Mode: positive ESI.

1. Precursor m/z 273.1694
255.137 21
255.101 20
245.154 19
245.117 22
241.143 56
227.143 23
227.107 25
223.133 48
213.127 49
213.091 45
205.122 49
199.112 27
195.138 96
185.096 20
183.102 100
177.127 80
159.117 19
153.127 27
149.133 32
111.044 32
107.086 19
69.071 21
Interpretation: Ion C14H25O5+, likely [M+H]+ of C14H24O5; structure open. Observed at 445 s.
Peaks: 241.143 C13H21O4+ (CH4O lost) | 223.133 C13H19O3+ (CH6O2 lost) | 205.122 C13H17O2+ (CH8O3 lost) | 195.138 C12H19O2+ (C2H6O3 lost) | 185.096 C13H13O+ (CH12O4 lost) | 183.102 C10H15O3+ (C4H10O2 lost) | 177.127 C12H17O+ (C2H8O4 lost) | 159.117 C12H15+ | 153.127 C10H17O+ | 149.133 C11H17+ | 111.044 C6H7O2+ | 107.086 C8H11+ | 69.071 C5H9+

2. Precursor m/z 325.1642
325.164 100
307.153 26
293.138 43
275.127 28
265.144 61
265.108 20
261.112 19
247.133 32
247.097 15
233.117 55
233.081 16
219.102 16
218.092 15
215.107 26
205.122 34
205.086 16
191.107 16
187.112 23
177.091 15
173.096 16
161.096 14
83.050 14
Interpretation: Ion C17H25O6+, likely [M+H]+ of C17H24O6; structure open. Observed at 448 s.
Peaks: 325.164 precursor | 275.127 C16H19O4+ (CH6O2 lost) | 265.144 C15H21O4+ (C2H4O2 lost) | 265.108 C14H17O5+ (C3H8O lost) | 261.112 C15H17O4+ (C2H8O2 lost) | 247.133 C15H19O3+ (C2H6O3 lost) | 247.097 C14H15O4+ (C3H10O2 lost) | 233.117 C14H17O3+ (C3H8O3 lost) | 219.102 C13H15O3+ | 215.107 C14H15O2+ | 205.122 C13H17O2+ | 205.086 C12H13O3+ | 191.107 C12H15O2+ | 187.112 C13H15O+ | 177.091 C11H13O2+ | 173.096 C12H13O+ | 161.096 C11H13O+ | 83.050 C5H7O+

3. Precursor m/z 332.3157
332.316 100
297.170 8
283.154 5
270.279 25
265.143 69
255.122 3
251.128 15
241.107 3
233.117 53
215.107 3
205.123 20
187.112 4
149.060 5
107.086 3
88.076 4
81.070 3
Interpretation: Composition C19H42NO3+; not identified further. This scan alone may not settle the call. Much of the strong signal is not assigned to this ion. Observed at 451 s.

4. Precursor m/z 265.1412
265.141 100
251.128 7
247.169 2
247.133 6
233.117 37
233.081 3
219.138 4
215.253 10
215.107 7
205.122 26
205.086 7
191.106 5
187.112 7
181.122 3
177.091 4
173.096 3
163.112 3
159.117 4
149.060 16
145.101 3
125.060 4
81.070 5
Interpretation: Low-mass fragments fit 125.060 C7H9O2+, 81.070 C6H9+. Observed at 451 s.

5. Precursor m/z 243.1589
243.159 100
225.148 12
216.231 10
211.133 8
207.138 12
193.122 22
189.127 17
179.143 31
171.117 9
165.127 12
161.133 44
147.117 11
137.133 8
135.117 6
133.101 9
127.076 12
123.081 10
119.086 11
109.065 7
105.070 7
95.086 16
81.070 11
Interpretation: Ion C13H23O4+, likely [M+H]+ of C13H22O4; structure open. Class: Fatty Acyls. Observed at 452 s.
Peaks: 243.159 precursor | 225.148 C13H21O3+ (H2O lost) | 211.133 C12H19O3+ (CH4O lost) | 207.138 C13H19O2+ (2 H2O lost) | 193.122 C12H17O2+ (CH6O2 lost) | 189.127 C13H17O+ (3 H2O lost) | 179.143 C12H19O+ (CH2O2 + H2O lost) | 171.117 C13H15+ (H8O4 lost) | 165.127 C11H17O+ (C2H6O3 lost) | 161.133 C12H17+ (CH6O4 lost) | 147.117 C11H15+ (C2H8O4 lost) | 137.133 C10H17+ | 135.117 C10H15+ | 133.101 C10H13+ | 127.076 C7H11O2+ | 123.081 C8H11O+ | 119.086 C9H11+ | 109.065 C7H9O+ | 105.070 C8H9+ | 95.086 C7H11+ | 81.070 C6H9+

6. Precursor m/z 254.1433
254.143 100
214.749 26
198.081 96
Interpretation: Likely Irgarol, CSc1nc(NC2CC2)nc(NC(C)(C)C)n1 (C11H19N5S, [M+H]+). This scan alone may not settle the call. Observed at 453 s.
Possible structures for C11H19N5S [M+H]+ (probability): 0.83 Irgarol, CSc1nc(NC2CC2)nc(NC(C)(C)C)n1 | 0.17 other
Peaks: 254.143 precursor | 198.081 C7H12N5S+ (piece *Nc1nc(NC2CC2)nc(SC)n1)

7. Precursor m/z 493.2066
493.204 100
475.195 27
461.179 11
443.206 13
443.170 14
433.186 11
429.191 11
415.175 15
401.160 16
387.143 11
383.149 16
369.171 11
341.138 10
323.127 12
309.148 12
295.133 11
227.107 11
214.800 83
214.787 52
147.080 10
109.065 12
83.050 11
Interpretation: Losses from the precursor: C2H4O2 to 433.186, CH2O2 + H2O to 429.191. Low-mass fragments fit 109.065 C7H9O+, 83.050 C5H7O+. Observed at 453 s.

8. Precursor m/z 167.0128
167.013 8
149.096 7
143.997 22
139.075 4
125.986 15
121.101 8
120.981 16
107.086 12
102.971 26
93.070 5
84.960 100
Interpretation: Likely inorganic or metal-containing ion. Observed at 455 s.

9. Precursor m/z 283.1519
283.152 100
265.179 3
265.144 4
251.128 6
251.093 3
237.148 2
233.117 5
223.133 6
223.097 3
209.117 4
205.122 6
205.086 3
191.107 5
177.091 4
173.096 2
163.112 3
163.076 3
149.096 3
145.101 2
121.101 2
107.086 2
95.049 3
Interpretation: Composition C13H24NaO5+; not identified further. Another ion of the same compound would help confirm this. Observed at 455 s.
Peaks: 283.152 precursor | 223.133 C13H19O3+ (H5NaO2 lost) | 209.117 C12H17O3+ (CH7NaO2 lost) | 205.122 C13H17O2+ (H7NaO3 lost) | 191.107 C12H15O2+ (CH9NaO3 lost) | 177.091 C11H13O2+ | 173.096 C12H13O+ | 163.112 C11H15O+ | 163.076 C10H11O2+ | 149.096 C10H13O+ | 145.101 C11H13+ | 121.101 C9H13+ | 107.086 C8H11+ | 95.049 C6H7O+

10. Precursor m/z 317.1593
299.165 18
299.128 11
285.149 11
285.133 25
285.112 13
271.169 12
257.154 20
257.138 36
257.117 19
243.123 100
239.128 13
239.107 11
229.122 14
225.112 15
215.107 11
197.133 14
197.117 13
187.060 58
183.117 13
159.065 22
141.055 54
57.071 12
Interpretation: Ion C15H25O7+, likely [M+H]+ of C15H24O7; structure open. Observed at 457 s.
Peaks: 285.133 C14H21O6+ (CH4O lost) | 257.138 C13H21O5+ (C2H4O2 lost) | 243.123 C12H19O5+ (C3H6O2 lost) | 239.128 C13H19O4+ (C2H6O3 lost) | 225.112 C12H17O4+ (C3H8O3 lost) | 215.107 C14H15O2+ | 197.117 C11H17O3+ | 187.060 C8H11O5+ | 183.117 C14H15+ | 159.065 C7H11O4+ | 141.055 C7H9O3+ | 57.071 C4H9+

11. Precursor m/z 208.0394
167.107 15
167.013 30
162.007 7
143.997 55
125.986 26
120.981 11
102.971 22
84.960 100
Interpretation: Likely inorganic or metal-containing ion. This scan alone may not settle the call. Observed at 458 s.

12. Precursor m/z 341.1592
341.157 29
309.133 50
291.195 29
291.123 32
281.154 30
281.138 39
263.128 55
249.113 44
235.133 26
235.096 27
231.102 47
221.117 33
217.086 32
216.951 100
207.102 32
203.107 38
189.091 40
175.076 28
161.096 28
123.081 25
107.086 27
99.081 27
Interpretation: Ion C17H25O7+, likely [M+H]+ of C17H24O7; structure open. Observed at 460 s.
Peaks: 341.157 precursor | 309.133 C16H21O6+ (CH4O lost) | 291.123 C16H19O5+ (CH6O2 lost) | 281.138 C15H21O5+ (C2H4O2 lost) | 263.128 C15H19O4+ (C2H6O3 lost) | 249.113 C14H17O4+ (C3H8O3 lost) | 235.133 C14H19O3+ | 235.096 C13H15O4+ | 231.102 C14H15O3+ | 221.117 C13H17O3+ | 207.102 C12H15O3+ | 203.107 C13H15O2+ | 189.091 C12H13O2+ | 175.076 C11H11O2+ | 161.096 C11H13O+ | 123.081 C8H11O+ | 107.086 C8H11+ | 99.081 C6H11O+

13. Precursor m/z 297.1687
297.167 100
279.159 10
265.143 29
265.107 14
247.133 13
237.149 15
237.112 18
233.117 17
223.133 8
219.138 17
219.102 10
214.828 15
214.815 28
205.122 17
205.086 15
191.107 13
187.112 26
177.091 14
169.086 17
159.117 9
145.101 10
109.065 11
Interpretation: Losses from the precursor: H2O to 279.159, CH4O to 265.143, C2H4O2 to 237.149. Low-mass fragments fit 159.117 C12H15+, 145.101 C11H13+, 109.065 C7H9O+. Observed at 461 s.

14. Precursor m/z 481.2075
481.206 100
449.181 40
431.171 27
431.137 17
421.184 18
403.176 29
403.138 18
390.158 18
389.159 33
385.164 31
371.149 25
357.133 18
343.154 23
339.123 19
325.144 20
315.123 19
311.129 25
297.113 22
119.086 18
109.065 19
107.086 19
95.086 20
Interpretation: Ion formula probably C24H33O10+. Another ion of the same compound would help confirm this. Observed at 461 s.
Peaks: 481.206 precursor | 449.181 C23H29O9+ (CH4O lost) | 431.171 C23H27O8+ (CH6O2 lost) | 403.176 C22H27O7+ (C2H6O3 lost) | 389.159 C21H25O7+ (C3H8O3 lost) | 371.149 C21H23O6+ | 343.154 C20H23O5+ | 315.123 C18H19O5+ | 119.086 C9H11+ | 109.065 C7H9O+ | 107.086 C8H11+ | 95.086 C7H11+

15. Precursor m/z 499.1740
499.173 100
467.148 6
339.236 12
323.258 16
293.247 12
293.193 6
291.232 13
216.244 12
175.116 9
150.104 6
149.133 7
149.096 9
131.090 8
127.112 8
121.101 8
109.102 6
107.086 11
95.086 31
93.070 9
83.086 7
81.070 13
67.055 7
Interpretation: Low-mass fragments fit 149.133 C11H17+, 149.096 C10H13O+, 127.112 C8H15O+, 121.101 C9H13+, 109.102 C8H13+, 107.086 C8H11+, 95.086 C7H11+, 93.070 C7H9+, 83.086 C6H11+, 81.070 C6H9+. Observed at 461 s.

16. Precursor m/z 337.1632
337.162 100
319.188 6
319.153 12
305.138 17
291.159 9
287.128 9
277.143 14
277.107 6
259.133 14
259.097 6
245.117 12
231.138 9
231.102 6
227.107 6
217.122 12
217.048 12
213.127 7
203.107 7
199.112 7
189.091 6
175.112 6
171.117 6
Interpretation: Formula candidates: C17H22N4NaO2+ 0.14. Losses from the precursor: H2O to 319.153, CH4O to 305.138, CH2O2 to 291.159, C2H4O2 to 277.143. Low-mass fragments fit 171.117 C13H15+. Observed at 463 s.

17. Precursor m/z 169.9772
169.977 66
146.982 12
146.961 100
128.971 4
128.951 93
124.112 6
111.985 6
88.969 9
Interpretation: Likely inorganic or metal-containing ion. Observed at 465 s.

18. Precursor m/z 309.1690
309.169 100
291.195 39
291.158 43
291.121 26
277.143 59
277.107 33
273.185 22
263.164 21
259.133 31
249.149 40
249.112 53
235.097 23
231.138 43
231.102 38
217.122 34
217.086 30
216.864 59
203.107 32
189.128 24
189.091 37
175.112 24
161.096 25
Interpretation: Ion formula probably C17H25O5+. Observed at 465 s.
Peaks: 309.169 precursor | 277.143 C16H21O4+ (CH4O lost) | 263.164 C16H23O3+ (CH2O2 lost) | 259.133 C16H19O3+ (CH6O2 lost) | 249.149 C15H21O3+ (C2H4O2 lost) | 249.112 C14H17O4+ (C3H8O lost) | 235.097 C13H15O4+ (C4H10O lost) | 231.138 C15H19O2+ (C2H6O3 lost) | 231.102 C14H15O3+ (C3H10O2 lost) | 217.122 C14H17O2+ (C3H8O3 lost) | 203.107 C13H15O2+ | 189.128 C13H17O+ | 189.091 C12H13O2+ | 175.112 C12H15O+ | 161.096 C11H13O+

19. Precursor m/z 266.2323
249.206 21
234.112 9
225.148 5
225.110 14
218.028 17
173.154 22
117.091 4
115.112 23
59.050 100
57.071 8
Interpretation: [M+NH4]+ of C13H28O4; a weak lead is Tri(propylene glycol) butyl ether, CCCCOCC(C)OCC(C)OCC(C)O or something close to it. Class: Organooxygen compounds. Observed at 466 s.
Possible structures for C13H28O4 [M+NH4]+ (probability): 0.36 Tri(propylene glycol) butyl ether, CCCCOCC(C)OCC(C)OCC(C)O | 0.14 3-[3-(3-butoxypropoxy)propoxy]propan-1-ol, CCCCOCCCOCCCOCCCO | 0.50 other
Peaks: 249.206 C13H29O4+ (NH3 lost) | 173.154 C10H21O2+ (C3H11NO2 lost) | 117.091 C6H13O2+ | 115.112 C7H15O+ | 59.050 C3H7O+ | 57.071 C4H9+

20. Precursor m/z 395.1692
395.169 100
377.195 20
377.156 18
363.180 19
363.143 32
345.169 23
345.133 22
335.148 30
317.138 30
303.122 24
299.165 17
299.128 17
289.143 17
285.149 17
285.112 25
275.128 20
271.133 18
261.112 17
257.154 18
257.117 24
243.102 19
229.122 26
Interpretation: Ion C20H27O8+, likely [M+H]+ of C20H26O8; structure open. Observed at 467 s.
Peaks: 395.169 precursor | 345.133 C19H21O6+ (CH6O2 lost) | 303.122 C17H19O5+ (C3H8O3 lost) | 299.165 C19H23O3+ (CH4O5 lost) | 299.128 C18H19O4+ (C2H8O4 lost) | 289.143 C17H21O4+ | 285.149 C18H21O3+ | 275.128 C16H19O4+ | 271.133 C17H19O3+ | 261.112 C15H17O4+ | 257.154 C17H21O2+ | 257.117 C16H17O3+ | 243.102 C15H15O3+ | 229.122 C15H17O2+

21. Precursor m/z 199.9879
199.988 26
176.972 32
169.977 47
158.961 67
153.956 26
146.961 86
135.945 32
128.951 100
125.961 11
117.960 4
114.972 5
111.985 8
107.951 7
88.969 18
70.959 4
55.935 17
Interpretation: Likely inorganic or metal-containing ion. Observed at 469 s.

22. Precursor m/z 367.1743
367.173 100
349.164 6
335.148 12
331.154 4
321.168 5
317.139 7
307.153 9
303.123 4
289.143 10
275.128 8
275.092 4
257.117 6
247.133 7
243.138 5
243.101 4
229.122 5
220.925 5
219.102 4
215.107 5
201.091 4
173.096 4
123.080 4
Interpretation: Losses from the precursor: H2O to 349.164, CH4O to 335.148, CH2O2 to 321.168, C2H4O2 to 307.153. Low-mass fragments fit 123.080 C8H11O+. Observed at 470 s.

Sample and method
Source given for the study: environmental samples
Material: algae extract 15% in marine DOM
Method: laboratory 8
Extract: PPL solid-phase extraction
Data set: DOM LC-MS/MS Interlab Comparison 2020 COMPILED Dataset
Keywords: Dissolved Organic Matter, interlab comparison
